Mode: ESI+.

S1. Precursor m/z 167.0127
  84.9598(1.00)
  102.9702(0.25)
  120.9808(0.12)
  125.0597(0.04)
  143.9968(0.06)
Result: Likely inorganic or metal-containing ion. Estimated probability 0.80. RT = 2.2 min

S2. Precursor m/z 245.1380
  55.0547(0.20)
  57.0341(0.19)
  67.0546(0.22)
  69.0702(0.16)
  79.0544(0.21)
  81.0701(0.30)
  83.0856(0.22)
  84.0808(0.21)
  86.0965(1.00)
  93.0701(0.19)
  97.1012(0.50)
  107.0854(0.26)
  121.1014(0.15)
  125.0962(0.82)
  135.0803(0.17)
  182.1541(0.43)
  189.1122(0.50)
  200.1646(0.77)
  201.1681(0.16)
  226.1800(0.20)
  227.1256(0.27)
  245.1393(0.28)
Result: Precursor loses C6H10O5 to 83.0856. Low-mass fragments fit 107.0854 C8H11+, 97.1012 C7H13+, 93.0701 C7H9+, 86.0965 C5H12N+, 84.0808 C5H10N+, 83.0856 C6H11+, 81.0701 C6H9+, 79.0544 C6H7+, 69.0702 C5H9+, 67.0546 C5H7+, 57.0341 C3H5O+, 55.0547 C4H7+. Often a marker: 86.0965 (leucine or isoleucine immonium), 84.0808 (lysine or pipecolate immonium); isomers are possible. RT = 2.3 min

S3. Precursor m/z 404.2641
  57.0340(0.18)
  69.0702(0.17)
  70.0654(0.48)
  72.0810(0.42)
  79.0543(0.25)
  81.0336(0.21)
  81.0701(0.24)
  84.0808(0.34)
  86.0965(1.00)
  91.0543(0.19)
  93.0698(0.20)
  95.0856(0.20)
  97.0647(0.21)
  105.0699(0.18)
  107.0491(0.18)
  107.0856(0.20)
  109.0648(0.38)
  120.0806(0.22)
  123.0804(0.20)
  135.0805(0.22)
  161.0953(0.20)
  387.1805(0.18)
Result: Ranked ion formulas (unconfirmed): C20H38NO7+ (96% of fragment height). Assuming C20H38NO7+: fragment formulas: 161.0953 C11H13O+, 135.0805 C9H11O+, 123.0804 C8H11O+, 109.0648 C7H9O+, 107.0856 C8H11+, 107.0491 C7H7O+, 105.0699 C8H9+, 97.0647 C6H9O+, 95.0856 C7H11+, 93.0698 C7H9+, 91.0543 C7H7+, 81.0701 C6H9+, 81.0336 C5H5O+, 79.0543 C6H7+, 69.0702 C5H9+, 57.0340 C3H5O+. RT = 2.3 min

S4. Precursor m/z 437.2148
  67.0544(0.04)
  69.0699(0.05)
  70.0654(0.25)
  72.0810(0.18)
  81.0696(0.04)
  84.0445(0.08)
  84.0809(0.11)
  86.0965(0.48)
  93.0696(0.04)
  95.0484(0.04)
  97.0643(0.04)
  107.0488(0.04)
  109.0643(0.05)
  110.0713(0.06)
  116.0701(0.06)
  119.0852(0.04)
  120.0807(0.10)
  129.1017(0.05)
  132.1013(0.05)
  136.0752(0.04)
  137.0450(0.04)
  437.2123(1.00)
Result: Low-mass fragments fit 120.0807 C8H10N+, 119.0852 C9H11+, 116.0701 C5H10NO2+, 93.0696 C7H9+, 86.0965 C5H12N+, 84.0809 C5H10N+, 84.0445 C4H6NO+, 81.0696 C6H9+, 72.0810 C4H10N+, 70.0654 C4H8N+, 69.0699 C5H9+, 67.0544 C5H7+. Often a marker: 120.0807 (phenylalanine immonium), 86.0965 (leucine or isoleucine immonium), 84.0809 (lysine or pipecolate immonium); isomers are possible. RT = 2.3 min

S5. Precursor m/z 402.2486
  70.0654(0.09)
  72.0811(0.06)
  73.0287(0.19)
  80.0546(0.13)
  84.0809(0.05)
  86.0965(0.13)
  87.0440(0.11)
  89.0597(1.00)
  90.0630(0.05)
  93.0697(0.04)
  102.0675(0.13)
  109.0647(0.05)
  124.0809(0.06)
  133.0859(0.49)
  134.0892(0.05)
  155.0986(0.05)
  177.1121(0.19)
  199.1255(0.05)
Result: Tentative composition C20H36NO7+. A better scan would help confirm this. Estimated probability 0.58. RT = 2.3 min.
Assigned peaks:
177.1121 C8H17O4+
133.0859 C6H13O3+
109.0647 C7H9O+
93.0697 C7H9+
89.0597 C4H9O2+
87.0440 C4H7O2+
86.0965 C5H12N+
84.0809 C5H10N+
73.0287 C3H5O2+
72.0811 C4H10N+
70.0654 C4H8N+

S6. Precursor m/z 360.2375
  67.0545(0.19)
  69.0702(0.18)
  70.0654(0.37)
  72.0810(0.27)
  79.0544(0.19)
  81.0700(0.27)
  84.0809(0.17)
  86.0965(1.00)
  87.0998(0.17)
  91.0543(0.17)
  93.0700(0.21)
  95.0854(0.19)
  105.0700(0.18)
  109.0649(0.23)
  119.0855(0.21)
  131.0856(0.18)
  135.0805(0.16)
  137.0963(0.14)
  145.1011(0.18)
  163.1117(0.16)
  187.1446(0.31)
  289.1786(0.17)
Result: Tentatively the lipid CAR 11:1;O2 (C18H33NO6, [M+H]+). A better scan would help confirm this. Estimated probability 0.65. RT = 2.3 min.
Assigned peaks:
289.1786 C18H25O3+ loss of H9NO3
163.1117 C11H15O+
145.1011 C11H13+
137.0963 C9H13O+
135.0805 C9H11O+
131.0856 C10H11+
119.0855 C9H11+
109.0649 C7H9O+
105.0700 C8H9+
95.0854 C7H11+
93.0700 C7H9+
91.0543 C7H7+
86.0965 C5H12N+
84.0809 C5H10N+
81.0700 C6H9+
79.0544 C6H7+
72.0810 C4H10N+
70.0654 C4H8N+
69.0702 C5H9+
67.0545 C5H7+

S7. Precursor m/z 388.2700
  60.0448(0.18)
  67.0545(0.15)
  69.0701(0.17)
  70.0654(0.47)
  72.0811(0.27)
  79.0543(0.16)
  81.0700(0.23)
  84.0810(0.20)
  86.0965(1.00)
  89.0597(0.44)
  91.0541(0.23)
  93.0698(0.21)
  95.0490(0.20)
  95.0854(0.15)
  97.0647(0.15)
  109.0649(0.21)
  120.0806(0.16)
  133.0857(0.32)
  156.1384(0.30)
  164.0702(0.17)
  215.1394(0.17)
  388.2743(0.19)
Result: Ranked ion formulas (unconfirmed): C20H38NO6+ (96% of fragment height). If right, neutral C20H37NO6, [M+H]+. Assuming C20H38NO6+: peaks explained: 164.0702 C9H10NO2+, 156.1384 C9H18NO+, 133.0857 C6H13O3+, 120.0806 C8H10N+, 109.0649 C7H9O+, 97.0647 C6H9O+, 95.0854 C7H11+, 95.0490 C6H7O+, 93.0698 C7H9+, 91.0541 C7H7+, 89.0597 C4H9O2+, 86.0965 C5H12N+, 84.0810 C5H10N+, 81.0700 C6H9+, 79.0543 C6H7+, 72.0811 C4H10N+, 70.0654 C4H8N+, 69.0701 C5H9+, 67.0545 C5H7+, 60.0448 C2H6NO+. RT = 2.3 min

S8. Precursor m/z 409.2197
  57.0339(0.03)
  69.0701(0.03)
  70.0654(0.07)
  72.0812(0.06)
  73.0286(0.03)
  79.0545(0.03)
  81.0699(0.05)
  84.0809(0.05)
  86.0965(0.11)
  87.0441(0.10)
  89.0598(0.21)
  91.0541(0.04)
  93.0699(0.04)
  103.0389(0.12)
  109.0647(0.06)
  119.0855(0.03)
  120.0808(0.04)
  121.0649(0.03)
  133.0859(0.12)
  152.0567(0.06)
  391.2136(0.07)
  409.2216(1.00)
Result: Low-mass fragments fit 120.0808 C8H10N+, 119.0855 C9H11+, 103.0389 C4H7O3+, 93.0699 C7H9+, 91.0541 C7H7+, 89.0598 C4H9O2+, 87.0441 C4H7O2+, 86.0965 C5H12N+, 84.0809 C5H10N+, 81.0699 C6H9+, 79.0545 C6H7+, 73.0286 C3H5O2+, 72.0812 C4H10N+, 70.0654 C4H8N+, 69.0701 C5H9+, 57.0339 C3H5O+. Often a marker: 120.0808 (phenylalanine immonium), 91.0541 (benzyl or tropylium), 89.0598 (polyethylene glycol unit); isomers are possible. RT = 2.3 min

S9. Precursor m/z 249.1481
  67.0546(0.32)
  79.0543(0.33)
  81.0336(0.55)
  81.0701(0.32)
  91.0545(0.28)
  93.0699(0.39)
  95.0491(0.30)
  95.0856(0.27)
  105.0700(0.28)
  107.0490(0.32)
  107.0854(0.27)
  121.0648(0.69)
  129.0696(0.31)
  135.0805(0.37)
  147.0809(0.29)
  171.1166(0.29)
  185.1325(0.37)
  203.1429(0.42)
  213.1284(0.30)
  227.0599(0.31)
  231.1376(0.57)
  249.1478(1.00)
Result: Precursor loses H2O to 231.1376, 2 H2O to 213.1284, CH2O2 to 203.1429, CH2O2 + H2O to 185.1325. Low-mass fragments fit 171.1166 C13H15+, 129.0696 C10H9+, 107.0854 C8H11+, 105.0700 C8H9+, 95.0856 C7H11+, 93.0699 C7H9+, 91.0545 C7H7+, 81.0701 C6H9+, 81.0336 C5H5O+, 79.0543 C6H7+, 67.0546 C5H7+. Often a marker: 91.0545 (benzyl or tropylium); isomers are possible. RT = 2.3 min

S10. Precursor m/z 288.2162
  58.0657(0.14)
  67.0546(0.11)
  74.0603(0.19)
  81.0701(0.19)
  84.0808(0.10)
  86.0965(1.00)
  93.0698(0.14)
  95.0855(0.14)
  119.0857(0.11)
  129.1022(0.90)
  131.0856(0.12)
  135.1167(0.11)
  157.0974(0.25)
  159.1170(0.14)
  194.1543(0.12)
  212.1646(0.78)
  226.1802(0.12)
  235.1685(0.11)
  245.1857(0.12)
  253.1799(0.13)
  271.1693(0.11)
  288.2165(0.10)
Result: Tentative composition C15H30NO4+. Estimated probability 0.76. RT = 2.3 min.
Assigned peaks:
288.2165 precursor
253.1799 C15H25O3+ loss of H2O + NH3
235.1685 C15H23O2+ loss of 2 H2O + NH3
226.1802 C13H24NO2+ loss of C2H6O2
212.1646 C12H22NO2+ loss of C3H8O2
194.1543 C12H20NO+ loss of C3H10O3
159.1170 C12H15+
135.1167 C10H15+
131.0856 C10H11+
119.0857 C9H11+
95.0855 C7H11+
93.0698 C7H9+
86.0965 C5H12N+
84.0808 C5H10N+
81.0701 C6H9+
74.0603 C3H8NO+
67.0546 C5H7+
58.0657 C3H8N+

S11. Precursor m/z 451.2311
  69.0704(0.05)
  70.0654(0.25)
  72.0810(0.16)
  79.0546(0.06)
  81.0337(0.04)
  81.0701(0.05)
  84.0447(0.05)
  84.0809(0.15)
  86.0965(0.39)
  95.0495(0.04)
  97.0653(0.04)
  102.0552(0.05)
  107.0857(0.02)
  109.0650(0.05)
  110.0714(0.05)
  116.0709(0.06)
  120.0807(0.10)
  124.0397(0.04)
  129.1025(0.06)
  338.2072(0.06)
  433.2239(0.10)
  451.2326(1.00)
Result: Low-mass fragments fit 129.1025 C6H13N2O+, 124.0397 C6H6NO2+, 120.0807 C8H10N+, 116.0709 C5H10NO2+, 109.0650 C7H9O+, 107.0857 C8H11+, 102.0552 C4H8NO2+, 97.0653 C6H9O+, 95.0495 C6H7O+, 86.0965 C5H12N+, 84.0809 C5H10N+, 84.0447 C4H6NO+, 81.0701 C6H9+, 81.0337 C5H5O+, 79.0546 C6H7+, 72.0810 C4H10N+, 70.0654 C4H8N+, 69.0704 C5H9+. Often a marker: 120.0807 (phenylalanine immonium), 86.0965 (leucine or isoleucine immonium), 84.0809 (lysine or pipecolate immonium); isomers are possible. Ranked ion formulas (unconfirmed): C25H31N4O4+ (100% of fragment height). RT = 2.3 min

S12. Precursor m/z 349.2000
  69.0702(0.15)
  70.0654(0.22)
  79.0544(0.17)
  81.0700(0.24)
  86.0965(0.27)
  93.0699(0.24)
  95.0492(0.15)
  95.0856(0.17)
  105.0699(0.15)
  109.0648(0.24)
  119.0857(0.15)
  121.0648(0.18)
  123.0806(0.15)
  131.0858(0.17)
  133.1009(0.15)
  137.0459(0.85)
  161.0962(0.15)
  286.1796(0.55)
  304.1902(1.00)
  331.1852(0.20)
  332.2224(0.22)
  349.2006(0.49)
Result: Low-mass fragments fit 133.1009 C10H13+, 131.0858 C10H11+, 119.0857 C9H11+, 105.0699 C8H9+, 95.0856 C7H11+, 93.0699 C7H9+, 86.0965 C5H12N+, 81.0700 C6H9+, 79.0544 C6H7+, 70.0654 C4H8N+, 69.0702 C5H9+. Often a marker: 86.0965 (leucine or isoleucine immonium), 70.0654 (proline immonium); isomers are possible. RT = 2.4 min

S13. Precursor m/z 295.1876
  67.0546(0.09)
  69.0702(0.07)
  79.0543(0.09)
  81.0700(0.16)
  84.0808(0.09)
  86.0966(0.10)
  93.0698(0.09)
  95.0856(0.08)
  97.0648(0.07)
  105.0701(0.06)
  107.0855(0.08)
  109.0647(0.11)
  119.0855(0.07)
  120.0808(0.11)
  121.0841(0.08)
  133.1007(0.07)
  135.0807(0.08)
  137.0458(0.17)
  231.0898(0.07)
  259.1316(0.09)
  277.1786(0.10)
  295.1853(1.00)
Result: Precursor loses H2O to 277.1786. Low-mass fragments fit 120.0808 C8H10N+, 95.0856 C7H11+, 93.0698 C7H9+, 86.0966 C5H12N+, 84.0808 C5H10N+, 81.0700 C6H9+, 79.0543 C6H7+, 69.0702 C5H9+, 67.0546 C5H7+. Often a marker: 120.0808 (phenylalanine immonium), 86.0966 (leucine or isoleucine immonium), 84.0808 (lysine or pipecolate immonium); isomers are possible. RT = 2.4 min

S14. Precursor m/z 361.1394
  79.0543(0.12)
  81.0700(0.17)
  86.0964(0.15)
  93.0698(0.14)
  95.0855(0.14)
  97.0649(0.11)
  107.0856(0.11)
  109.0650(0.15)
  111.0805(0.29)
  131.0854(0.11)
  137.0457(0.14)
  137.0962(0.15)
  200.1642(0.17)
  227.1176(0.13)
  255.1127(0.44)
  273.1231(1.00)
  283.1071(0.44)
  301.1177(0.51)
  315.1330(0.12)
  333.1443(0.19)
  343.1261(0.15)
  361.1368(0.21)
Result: Ion C18H21N2O6+, likely [M+H]+ of C18H20N2O6; structure open. Estimated probability 0.78. RT = 2.4 min.
Assigned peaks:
361.1368 precursor
333.1443 C17H21N2O5+ loss of CO
315.1330 C17H19N2O4+ loss of CH2O2
301.1177 C16H17N2O4+ loss of C2H4O2
283.1071 C16H15N2O3+ loss of C2H6O3
273.1231 C15H17N2O3+ loss of C3H4O3
255.1127 C15H15N2O2+
227.1176 C14H15N2O+
137.0962 C9H13O+
131.0854 C10H11+
111.0805 C7H11O+
109.0650 C7H9O+
107.0856 C8H11+
97.0649 C6H9O+
95.0855 C7H11+
93.0698 C7H9+
86.0964 C5H12N+
81.0700 C6H9+
79.0543 C6H7+

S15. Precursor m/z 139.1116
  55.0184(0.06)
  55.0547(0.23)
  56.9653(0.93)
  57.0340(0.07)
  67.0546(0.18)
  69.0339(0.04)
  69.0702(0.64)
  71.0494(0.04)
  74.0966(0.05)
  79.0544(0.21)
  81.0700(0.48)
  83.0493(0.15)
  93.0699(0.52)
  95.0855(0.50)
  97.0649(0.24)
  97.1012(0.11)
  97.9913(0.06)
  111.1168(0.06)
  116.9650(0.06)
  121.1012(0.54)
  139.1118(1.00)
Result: The ion is C9H15O+. Estimated probability 1.00. RT = 2.4 min.
Assigned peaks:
139.1118 precursor
111.1168 C8H15+ loss of CO
97.1012 C7H13+ loss of C2H2O
97.0649 C6H9O+ loss of C3H6
95.0855 C7H11+ loss of C2H4O
93.0699 C7H9+ loss of C2H6O
83.0493 C5H7O+ loss of C4H8
81.0700 C6H9+ loss of C3H6O
79.0544 C6H7+ loss of C3H8O
71.0494 C4H7O+ loss of C5H8
69.0702 C5H9+ loss of C4H6O
69.0339 C4H5O+ loss of C5H10
67.0546 C5H7+ loss of C4H8O
57.0340 C3H5O+ loss of C6H10
55.0547 C4H7+ loss of C5H8O
55.0184 C3H3O+ loss of C6H12
Chance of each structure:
Trans,cis-2,6-Nonadienal, CCC=CCCC=CC=O as [M+H]+ (0.10)
4-Hydroxynonenal, CCCCCC(O)C=CC=O as [M+H-H2O]+ (0.05)
2-prop-2-enylcyclohexan-1-one, C=CCC1CCCCC1=O as [M+H]+ (0.03)
none of these (0.82)

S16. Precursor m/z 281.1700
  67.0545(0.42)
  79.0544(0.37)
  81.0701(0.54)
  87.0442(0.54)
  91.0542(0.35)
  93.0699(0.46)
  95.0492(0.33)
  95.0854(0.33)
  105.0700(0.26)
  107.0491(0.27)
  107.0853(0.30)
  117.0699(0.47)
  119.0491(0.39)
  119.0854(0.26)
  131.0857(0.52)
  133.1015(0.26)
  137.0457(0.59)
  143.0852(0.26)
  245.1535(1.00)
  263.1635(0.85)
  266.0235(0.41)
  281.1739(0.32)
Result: Low-mass fragments fit 133.1015 C10H13+, 131.0857 C10H11+, 119.0854 C9H11+, 117.0699 C9H9+, 105.0700 C8H9+, 95.0854 C7H11+, 93.0699 C7H9+, 91.0542 C7H7+, 87.0442 C4H7O2+, 81.0701 C6H9+, 79.0544 C6H7+, 67.0545 C5H7+. Often a marker: 91.0542 (benzyl or tropylium); isomers are possible. RT = 2.4 min

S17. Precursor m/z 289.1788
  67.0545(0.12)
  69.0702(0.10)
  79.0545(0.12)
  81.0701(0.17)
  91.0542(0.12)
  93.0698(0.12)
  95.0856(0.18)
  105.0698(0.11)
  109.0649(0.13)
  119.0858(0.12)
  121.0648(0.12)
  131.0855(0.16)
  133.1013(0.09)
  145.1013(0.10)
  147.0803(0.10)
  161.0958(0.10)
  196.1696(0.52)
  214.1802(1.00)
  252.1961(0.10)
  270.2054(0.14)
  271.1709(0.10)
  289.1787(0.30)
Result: Tentative composition C18H25O3+. Estimated probability 0.85. RT = 2.4 min.
Assigned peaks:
289.1787 precursor
161.0958 C11H13O+
147.0803 C10H11O+
145.1013 C11H13+
133.1013 C10H13+
131.0855 C10H11+
121.0648 C8H9O+
119.0858 C9H11+
109.0649 C7H9O+
105.0698 C8H9+
95.0856 C7H11+
93.0698 C7H9+
91.0542 C7H7+
81.0701 C6H9+
79.0545 C6H7+
69.0702 C5H9+
67.0545 C5H7+

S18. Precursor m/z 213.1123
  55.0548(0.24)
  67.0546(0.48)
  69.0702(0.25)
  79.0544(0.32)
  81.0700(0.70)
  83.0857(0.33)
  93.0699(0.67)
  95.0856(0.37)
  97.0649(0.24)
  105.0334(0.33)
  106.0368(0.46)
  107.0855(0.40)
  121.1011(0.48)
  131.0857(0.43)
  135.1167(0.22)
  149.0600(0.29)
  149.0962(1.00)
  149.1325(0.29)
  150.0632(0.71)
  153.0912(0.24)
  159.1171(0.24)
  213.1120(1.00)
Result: Ion C11H17O4+, likely [M+H]+ of C11H16O4; structure open. Estimated probability 0.77. RT = 2.5 min.
Assigned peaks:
213.1120 precursor
153.0912 C9H13O2+ loss of C2H4O2
149.0962 C10H13O+ loss of CH2O2 + H2O
149.0600 C9H9O2+ loss of C2H8O2
135.1167 C10H15+ loss of CH2O4
131.0857 C10H11+ loss of CH6O4
107.0855 C8H11+
105.0334 C7H5O+
97.0649 C6H9O+
95.0856 C7H11+
93.0699 C7H9+
83.0857 C6H11+
81.0700 C6H9+
79.0544 C6H7+
69.0702 C5H9+
67.0546 C5H7+
55.0548 C4H7+

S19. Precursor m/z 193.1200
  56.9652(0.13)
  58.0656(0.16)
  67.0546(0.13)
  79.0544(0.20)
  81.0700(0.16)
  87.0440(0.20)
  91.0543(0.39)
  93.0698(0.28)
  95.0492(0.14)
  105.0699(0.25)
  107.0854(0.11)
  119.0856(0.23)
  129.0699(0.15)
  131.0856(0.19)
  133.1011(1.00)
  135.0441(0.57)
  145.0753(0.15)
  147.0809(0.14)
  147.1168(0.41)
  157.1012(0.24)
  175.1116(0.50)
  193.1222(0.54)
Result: Low-mass fragments fit 119.0856 C9H11+, 87.0440 C4H7O2+, 81.0700 C6H9+, 67.0546 C5H7+, 58.0656 C3H8N+. RT = 2.5 min

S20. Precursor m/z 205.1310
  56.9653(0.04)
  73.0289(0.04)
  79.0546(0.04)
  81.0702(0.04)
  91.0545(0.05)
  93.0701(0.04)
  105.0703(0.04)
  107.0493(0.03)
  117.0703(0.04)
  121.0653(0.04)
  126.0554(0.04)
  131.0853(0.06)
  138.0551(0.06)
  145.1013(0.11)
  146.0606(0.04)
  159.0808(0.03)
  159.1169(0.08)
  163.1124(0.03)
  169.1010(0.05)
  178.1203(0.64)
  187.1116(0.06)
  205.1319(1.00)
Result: Tentative composition C10H18N2NaO+. A better scan would help confirm this. Estimated probability 0.81. RT = 2.5 min.
Assigned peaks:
205.1319 precursor
178.1203 C9H17NNaO+ loss of HCN
131.0853 C10H11+ loss of H7N2NaO
121.0653 C8H9O+ loss of C2H9N2Na
117.0703 C9H9+ loss of CH9N2NaO
107.0493 C7H7O+ loss of C3H11N2Na
105.0703 C8H9+
93.0701 C7H9+
91.0545 C7H7+
81.0702 C6H9+
79.0546 C6H7+

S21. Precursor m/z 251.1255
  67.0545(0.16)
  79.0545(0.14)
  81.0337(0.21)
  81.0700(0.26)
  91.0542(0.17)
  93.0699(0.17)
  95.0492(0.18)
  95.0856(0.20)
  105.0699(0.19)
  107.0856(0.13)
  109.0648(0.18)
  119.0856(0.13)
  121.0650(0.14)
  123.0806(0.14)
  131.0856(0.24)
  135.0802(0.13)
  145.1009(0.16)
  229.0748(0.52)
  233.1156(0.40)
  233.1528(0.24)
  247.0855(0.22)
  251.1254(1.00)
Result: Precursor loses H2O to 233.1156. Low-mass fragments fit 123.0806 C8H11O+, 107.0856 C8H11+, 95.0856 C7H11+, 93.0699 C7H9+, 81.0700 C6H9+, 81.0337 C5H5O+, 79.0545 C6H7+, 67.0545 C5H7+. RT = 2.5 min

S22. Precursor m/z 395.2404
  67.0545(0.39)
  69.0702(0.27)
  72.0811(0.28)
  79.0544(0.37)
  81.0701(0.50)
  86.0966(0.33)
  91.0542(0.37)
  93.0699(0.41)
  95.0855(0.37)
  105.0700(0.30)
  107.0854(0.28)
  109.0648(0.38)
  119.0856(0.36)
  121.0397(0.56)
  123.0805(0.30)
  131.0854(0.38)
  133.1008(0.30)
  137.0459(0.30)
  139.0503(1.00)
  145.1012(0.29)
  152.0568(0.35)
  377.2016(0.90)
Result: Low-mass fragments fit 145.1012 C11H13+, 133.1008 C10H13+, 131.0854 C10H11+, 119.0856 C9H11+, 107.0854 C8H11+, 105.0700 C8H9+, 95.0855 C7H11+, 93.0699 C7H9+, 91.0542 C7H7+, 86.0966 C5H12N+, 81.0701 C6H9+, 79.0544 C6H7+, 72.0811 C4H10N+, 69.0702 C5H9+, 67.0545 C5H7+. Often a marker: 91.0542 (benzyl or tropylium), 86.0966 (leucine or isoleucine immonium); isomers are possible. RT = 2.6 min

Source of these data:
Source given for the study: environmental samples
Instrument: Q Exactive
Study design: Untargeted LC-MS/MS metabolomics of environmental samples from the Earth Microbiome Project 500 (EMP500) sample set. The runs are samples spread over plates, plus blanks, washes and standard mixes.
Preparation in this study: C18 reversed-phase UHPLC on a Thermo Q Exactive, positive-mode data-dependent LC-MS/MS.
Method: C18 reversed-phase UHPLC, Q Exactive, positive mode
Study: EMP 500 Metabolomics
Tags: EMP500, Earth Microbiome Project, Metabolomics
